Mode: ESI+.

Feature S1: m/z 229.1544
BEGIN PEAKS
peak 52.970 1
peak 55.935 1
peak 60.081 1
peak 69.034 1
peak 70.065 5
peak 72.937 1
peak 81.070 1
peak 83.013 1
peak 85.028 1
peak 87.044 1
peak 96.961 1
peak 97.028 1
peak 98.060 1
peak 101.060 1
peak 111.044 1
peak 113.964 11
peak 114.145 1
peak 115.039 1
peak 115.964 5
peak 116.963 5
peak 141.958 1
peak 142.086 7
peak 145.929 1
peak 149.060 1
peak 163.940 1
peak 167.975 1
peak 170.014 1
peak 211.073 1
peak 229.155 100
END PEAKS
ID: Composition C11H21N2O3+; not identified further. A better scan would help confirm this. Observed at 1.5 min.

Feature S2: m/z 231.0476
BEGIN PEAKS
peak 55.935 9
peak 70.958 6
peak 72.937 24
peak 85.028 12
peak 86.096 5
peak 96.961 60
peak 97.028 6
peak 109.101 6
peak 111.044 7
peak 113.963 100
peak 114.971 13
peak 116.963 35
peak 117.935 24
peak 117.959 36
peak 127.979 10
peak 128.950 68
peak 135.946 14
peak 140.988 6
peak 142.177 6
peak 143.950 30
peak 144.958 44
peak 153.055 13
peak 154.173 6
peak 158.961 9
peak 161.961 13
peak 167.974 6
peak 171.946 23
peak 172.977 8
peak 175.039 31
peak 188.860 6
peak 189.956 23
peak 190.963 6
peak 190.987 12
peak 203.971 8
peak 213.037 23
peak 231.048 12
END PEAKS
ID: Composition C7H12NaO7+; not identified further. Another ion of the same compound would help confirm this. Much of the strong signal is not assigned to this ion. Observed at 1.5 min.

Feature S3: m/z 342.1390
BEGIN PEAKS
peak 53.003 5 "C3HO+"
peak 55.979 5
peak 57.033 11 "C3H5O+"
peak 67.054 13 "C5H7+"
peak 69.034 73 "C4H5O+"
peak 70.021 5
peak 71.049 5 "C4H7O+"
peak 73.028 9 "C3H5O2+"
peak 75.026 24
peak 81.033 7 "C5H5O+"
peak 83.049 23 "C5H7O+"
peak 85.028 38 "C4H5O2+"
peak 85.065 10 "C5H9O+"
peak 87.044 7 "C4H7O2+"
peak 95.049 48 "C6H7O+"
peak 96.901 5
peak 97.028 72 "C5H5O2+"
peak 100.959 6
peak 105.033 14 "C7H5O+"
peak 113.060 100 "C6H9O2+"
peak 115.039 40 "C5H7O3+"
peak 131.070 8 "C6H11O3+"
peak 140.032 6
peak 157.049 11 "C7H9O4+ loss of C5H15NO6"
peak 159.065 96 "C7H11O4+ loss of C5H13NO6"
peak 163.076 12 "C10H11O2+ loss of C2H13NO8"
peak 172.791 6
peak 175.060 23 "C7H11O5+ loss of C5H13NO5"
peak 204.260 6
peak 289.335 8
END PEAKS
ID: C12H24NO10+; most likely C12H20O10 as [M+NH4]+. No structure assigned. Observed at 1.6 min.

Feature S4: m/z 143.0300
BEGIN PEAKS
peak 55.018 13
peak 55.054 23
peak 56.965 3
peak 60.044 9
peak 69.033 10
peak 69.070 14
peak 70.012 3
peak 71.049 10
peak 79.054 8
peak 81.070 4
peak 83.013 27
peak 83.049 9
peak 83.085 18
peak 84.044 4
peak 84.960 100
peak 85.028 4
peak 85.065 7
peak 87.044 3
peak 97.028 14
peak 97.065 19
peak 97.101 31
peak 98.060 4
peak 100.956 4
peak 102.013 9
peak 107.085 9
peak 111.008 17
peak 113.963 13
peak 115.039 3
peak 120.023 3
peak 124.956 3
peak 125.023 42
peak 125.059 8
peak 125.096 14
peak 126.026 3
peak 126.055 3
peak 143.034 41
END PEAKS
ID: Unassigned. Observed at 1.7 min.

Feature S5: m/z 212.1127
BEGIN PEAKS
peak 71.049 3
peak 73.028 8 "C3H5O2+ loss of C4H13NO4"
peak 81.033 35 "C5H5O+ loss of C2H13NO5"
peak 84.960 8
peak 85.028 4
peak 87.044 2
peak 89.060 100 "C4H9O2+ loss of C3H9NO4"
peak 93.070 2
peak 95.085 3
peak 99.007 2
peak 99.044 3
peak 105.033 8 "C7H5O+ loss of H13NO5"
peak 108.044 9
peak 109.028 17 "C6H5O2+ loss of CH13NO4"
peak 113.059 3
peak 113.964 3
peak 123.044 4
peak 125.060 3
peak 130.021 2
peak 131.034 10 "C5H7O4+ loss of C2H11NO2"
peak 133.086 54 "C6H13O3+ loss of CH5NO3"
peak 136.039 10
peak 141.055 3
peak 149.059 21
peak 150.063 3
peak 151.097 3
peak 153.055 12
peak 163.039 9
peak 167.033 2
peak 167.070 8
peak 170.914 2
peak 177.055 3
peak 177.112 7
peak 193.931 11
peak 195.077 3
peak 195.122 63
END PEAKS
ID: Likely Quebrachitol, COC1C(O)C(O)C(O)C(O)C1O or a close isomer (C7H14O6, [M+NH4]+). Observed at 1.7 min.
Possible structures for C7H14O6 [M+NH4]+ (probability): 39% Quebrachitol, COC1C(O)C(O)C(O)C(O)C1O; 61% something else

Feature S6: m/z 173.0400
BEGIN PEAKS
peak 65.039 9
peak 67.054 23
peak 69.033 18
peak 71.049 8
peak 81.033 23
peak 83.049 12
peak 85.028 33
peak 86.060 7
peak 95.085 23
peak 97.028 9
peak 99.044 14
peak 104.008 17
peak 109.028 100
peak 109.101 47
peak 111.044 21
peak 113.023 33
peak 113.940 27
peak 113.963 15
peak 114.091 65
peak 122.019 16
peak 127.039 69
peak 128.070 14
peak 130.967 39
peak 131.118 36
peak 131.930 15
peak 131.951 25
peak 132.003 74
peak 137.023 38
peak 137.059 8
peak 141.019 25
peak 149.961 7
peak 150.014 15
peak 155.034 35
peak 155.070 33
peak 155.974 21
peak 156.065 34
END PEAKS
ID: Unassigned. Observed at 1.7 min.

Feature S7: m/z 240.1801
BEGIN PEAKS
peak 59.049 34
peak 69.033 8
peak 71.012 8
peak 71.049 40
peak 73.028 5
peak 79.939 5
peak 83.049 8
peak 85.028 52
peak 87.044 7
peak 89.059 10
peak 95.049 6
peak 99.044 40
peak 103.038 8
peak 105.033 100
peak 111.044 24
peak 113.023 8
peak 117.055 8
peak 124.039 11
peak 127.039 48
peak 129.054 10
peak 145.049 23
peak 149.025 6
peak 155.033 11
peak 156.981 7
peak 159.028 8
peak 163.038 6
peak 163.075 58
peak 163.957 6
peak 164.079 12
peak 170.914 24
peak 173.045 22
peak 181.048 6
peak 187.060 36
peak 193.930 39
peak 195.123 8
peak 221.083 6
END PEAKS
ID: Composition C10H26NO5+; not identified further. A better scan would help confirm this. Observed at 1.7 min.

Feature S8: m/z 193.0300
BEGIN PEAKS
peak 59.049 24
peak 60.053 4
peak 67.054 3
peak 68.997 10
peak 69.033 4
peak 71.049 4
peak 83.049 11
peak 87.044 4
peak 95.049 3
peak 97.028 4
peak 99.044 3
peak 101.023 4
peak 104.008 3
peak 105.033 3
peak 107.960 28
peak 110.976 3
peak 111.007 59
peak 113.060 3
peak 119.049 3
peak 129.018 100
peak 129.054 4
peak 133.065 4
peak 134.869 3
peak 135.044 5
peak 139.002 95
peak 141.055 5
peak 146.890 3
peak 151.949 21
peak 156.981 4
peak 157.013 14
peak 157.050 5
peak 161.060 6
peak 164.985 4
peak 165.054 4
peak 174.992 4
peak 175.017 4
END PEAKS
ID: By mass alone: 59.049 C3H7O+. Observed at 1.8 min.

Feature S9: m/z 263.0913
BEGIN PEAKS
peak 53.062 3
peak 119.882 4
peak 130.050 3
peak 137.059 5 "C8H9O2+ loss of C6H6O3"
peak 139.039 3
peak 149.060 17 "C9H9O2+ loss of C5H6O3"
peak 152.135 3
peak 159.044 5 "C10H7O2+ loss of C4H8O3"
peak 167.070 100 "C9H11O3+ loss of C5H4O2"
peak 168.074 21
peak 177.055 57 "C10H9O3+ loss of C4H6O2"
peak 178.059 16
peak 191.033 26 "C10H7O4+ loss of C4H8O"
peak 197.046 3
peak 203.071 5 "C12H11O3+ loss of C2H4O2"
peak 209.080 27 "C11H13O4+ loss of C3H2O"
peak 216.197 3
peak 227.091 6
peak 250.103 4
peak 263.091 42 "C14H15O5+ precursor"
END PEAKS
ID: Ion formula probably C14H15O5+. Observed at 1.8 min.

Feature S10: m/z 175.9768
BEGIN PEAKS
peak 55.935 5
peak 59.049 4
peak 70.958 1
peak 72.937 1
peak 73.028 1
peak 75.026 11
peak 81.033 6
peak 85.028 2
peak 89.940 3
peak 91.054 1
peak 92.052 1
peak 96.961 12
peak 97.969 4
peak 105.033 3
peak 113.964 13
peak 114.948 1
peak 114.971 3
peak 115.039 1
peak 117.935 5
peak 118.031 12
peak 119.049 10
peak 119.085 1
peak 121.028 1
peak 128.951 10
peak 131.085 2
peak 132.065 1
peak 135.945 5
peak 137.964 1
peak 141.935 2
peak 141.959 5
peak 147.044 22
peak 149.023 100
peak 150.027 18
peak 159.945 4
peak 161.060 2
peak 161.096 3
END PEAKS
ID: Reads as inorganic or metal-containing ion. Observed at 1.8 min.

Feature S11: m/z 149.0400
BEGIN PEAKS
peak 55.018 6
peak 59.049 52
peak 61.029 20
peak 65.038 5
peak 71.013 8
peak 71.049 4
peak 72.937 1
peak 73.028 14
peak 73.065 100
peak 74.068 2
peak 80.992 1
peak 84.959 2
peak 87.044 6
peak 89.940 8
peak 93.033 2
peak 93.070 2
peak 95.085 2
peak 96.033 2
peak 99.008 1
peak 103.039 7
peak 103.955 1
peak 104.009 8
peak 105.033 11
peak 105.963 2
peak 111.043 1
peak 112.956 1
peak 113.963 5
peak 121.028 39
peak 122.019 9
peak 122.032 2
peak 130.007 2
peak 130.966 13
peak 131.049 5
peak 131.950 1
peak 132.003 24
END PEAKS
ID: By mass alone: 65.038 C5H5+, 61.029 C2H5O2+, 59.049 C3H7O+. Observed at 1.8 min.

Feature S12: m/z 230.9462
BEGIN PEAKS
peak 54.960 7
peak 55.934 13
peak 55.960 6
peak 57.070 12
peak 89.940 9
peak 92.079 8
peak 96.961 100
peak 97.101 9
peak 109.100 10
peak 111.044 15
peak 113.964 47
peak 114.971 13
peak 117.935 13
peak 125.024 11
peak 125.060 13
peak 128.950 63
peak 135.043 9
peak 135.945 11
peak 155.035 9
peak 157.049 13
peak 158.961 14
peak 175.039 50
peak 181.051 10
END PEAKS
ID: No annotation. Observed at 1.9 min.

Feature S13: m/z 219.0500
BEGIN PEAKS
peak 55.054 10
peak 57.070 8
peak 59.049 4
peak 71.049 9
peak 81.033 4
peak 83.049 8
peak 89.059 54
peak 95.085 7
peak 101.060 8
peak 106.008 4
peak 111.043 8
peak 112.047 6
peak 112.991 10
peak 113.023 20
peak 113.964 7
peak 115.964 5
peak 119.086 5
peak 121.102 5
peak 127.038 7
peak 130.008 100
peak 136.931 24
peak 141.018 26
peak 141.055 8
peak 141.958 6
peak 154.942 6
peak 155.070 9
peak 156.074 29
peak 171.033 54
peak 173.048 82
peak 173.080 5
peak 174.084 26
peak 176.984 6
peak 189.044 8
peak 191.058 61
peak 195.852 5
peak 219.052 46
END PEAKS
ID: Ion formula probably C8H11O7+. Another ion of the same compound would help confirm this. Observed at 2.0 min.

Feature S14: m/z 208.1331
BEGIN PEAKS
peak 59.049 14 "C3H7O+ loss of C9H11NO"
peak 60.081 6 "C3H10N+ loss of C9H8O2"
peak 73.065 15 "C4H9O+ loss of C8H9NO"
peak 83.049 33 "C5H7O+ loss of C7H11NO"
peak 84.959 21
peak 93.070 5 "C7H9+ loss of C5H9NO2"
peak 103.054 20 "C8H7+ loss of C4H11NO2"
peak 105.116 3
peak 107.049 5 "C7H7O+ loss of C5H11NO"
peak 121.065 12 "C8H9O+ loss of C4H9NO"
peak 125.986 3
peak 131.049 27 "C9H7O+ loss of C3H11NO"
peak 149.060 19 "C9H9O2+ loss of C3H9N"
peak 149.818 3
peak 151.038 11
peak 153.173 4
peak 155.034 37
peak 156.927 3
peak 158.175 3
peak 158.850 3
peak 160.120 3
peak 161.099 3
peak 165.150 3
peak 174.841 3
peak 177.055 7
peak 177.100 3
peak 181.085 4
peak 182.960 3
peak 184.171 6
peak 189.127 6
peak 191.070 3
peak 196.937 7
peak 196.955 3
peak 205.240 17
peak 205.261 4
peak 208.133 100 "C12H18NO2+ precursor"
END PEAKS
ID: Ion formula probably C12H18NO2+. Observed at 2.1 min.

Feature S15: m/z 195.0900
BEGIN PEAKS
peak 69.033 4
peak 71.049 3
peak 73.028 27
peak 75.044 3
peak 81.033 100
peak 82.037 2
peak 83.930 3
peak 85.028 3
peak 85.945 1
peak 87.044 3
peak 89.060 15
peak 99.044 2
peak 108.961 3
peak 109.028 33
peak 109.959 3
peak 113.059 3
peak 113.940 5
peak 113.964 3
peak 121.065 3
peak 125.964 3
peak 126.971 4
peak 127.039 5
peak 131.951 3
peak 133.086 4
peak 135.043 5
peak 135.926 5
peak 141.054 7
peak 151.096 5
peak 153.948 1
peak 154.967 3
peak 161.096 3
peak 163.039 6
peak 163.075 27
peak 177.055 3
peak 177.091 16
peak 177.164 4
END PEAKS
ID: By mass alone: 89.060 C4H9O2+, 73.028 C3H5O2+. Commonly read as 89.060 (polyethylene glycol unit), though other structures fit. Observed at 2.1 min.

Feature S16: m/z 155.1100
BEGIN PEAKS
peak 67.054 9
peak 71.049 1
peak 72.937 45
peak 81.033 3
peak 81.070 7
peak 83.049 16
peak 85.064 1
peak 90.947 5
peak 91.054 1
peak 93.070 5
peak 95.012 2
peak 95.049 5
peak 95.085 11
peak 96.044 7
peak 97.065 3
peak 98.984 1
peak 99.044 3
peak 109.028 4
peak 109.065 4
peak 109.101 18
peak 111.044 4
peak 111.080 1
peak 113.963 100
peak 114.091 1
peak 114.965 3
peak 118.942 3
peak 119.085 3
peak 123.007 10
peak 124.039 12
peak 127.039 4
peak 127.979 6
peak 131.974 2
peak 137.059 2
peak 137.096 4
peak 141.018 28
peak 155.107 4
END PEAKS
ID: Unassigned. Observed at 2.1 min.

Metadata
Listed for the study as a whole: Bacteria, Fungi
Mass spectrometer: Q Exactive Plus
Preparation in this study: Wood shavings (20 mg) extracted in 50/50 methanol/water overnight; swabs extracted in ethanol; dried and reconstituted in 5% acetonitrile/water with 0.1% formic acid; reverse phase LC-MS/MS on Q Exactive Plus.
Method: reverse phase LC-MS/MS, Q Exactive Plus
Material: wood shavings extract
Extract: 50% methanol soak
Study: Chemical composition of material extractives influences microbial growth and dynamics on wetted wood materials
Tags: metabolomics, built environment, wood
MassIVE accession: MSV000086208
